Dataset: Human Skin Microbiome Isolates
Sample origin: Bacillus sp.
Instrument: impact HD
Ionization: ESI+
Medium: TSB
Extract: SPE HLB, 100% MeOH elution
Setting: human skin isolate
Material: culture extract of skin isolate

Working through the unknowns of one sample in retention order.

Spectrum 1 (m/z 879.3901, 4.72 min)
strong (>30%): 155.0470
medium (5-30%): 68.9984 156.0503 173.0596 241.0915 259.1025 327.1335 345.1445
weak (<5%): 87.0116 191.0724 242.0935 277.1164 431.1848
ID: Best ion formula, uncertain: C40H63O21+. Another ion of the same compound would help confirm this. Much of the strong signal is not assigned to this ion.

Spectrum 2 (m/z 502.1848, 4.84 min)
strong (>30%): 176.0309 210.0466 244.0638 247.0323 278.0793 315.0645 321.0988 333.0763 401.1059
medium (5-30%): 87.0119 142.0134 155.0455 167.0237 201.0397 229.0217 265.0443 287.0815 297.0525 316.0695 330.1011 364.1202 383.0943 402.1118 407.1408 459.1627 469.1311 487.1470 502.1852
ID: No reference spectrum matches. Formula: undetermined. By mass alone: 155.0455 C6H7N2O3+, 142.0134 C5H4NO4+.

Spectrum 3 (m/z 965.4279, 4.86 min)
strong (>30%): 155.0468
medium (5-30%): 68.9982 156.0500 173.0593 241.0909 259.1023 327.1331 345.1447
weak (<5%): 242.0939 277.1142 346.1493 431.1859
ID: Best ion formula, uncertain: C44H69O23+. Another ion of the same compound would help confirm this. Much of the strong signal is not assigned to this ion.

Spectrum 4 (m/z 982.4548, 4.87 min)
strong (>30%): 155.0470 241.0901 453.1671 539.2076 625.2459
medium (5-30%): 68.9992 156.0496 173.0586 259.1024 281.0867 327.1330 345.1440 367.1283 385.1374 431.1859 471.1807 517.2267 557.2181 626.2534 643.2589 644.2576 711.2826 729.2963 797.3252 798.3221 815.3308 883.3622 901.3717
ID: Best ion formula, uncertain: C44H72NO23+. Another ion of the same compound would help confirm this.

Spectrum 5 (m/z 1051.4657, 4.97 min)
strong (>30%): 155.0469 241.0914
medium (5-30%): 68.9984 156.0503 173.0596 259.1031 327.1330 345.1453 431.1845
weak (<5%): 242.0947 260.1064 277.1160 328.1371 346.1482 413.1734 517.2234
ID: Best ion formula, uncertain: C48H75O25+. Another ion of the same compound would help confirm this. Much of the strong signal is not assigned to this ion.

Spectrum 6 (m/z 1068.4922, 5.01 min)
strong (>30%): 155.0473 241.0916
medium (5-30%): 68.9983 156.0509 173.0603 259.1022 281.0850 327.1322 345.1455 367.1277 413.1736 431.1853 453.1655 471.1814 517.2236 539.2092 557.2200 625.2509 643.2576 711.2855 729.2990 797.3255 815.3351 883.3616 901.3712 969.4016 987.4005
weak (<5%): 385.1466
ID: Best ion formula, uncertain: C48H78NO25+. Another ion of the same compound would help confirm this.
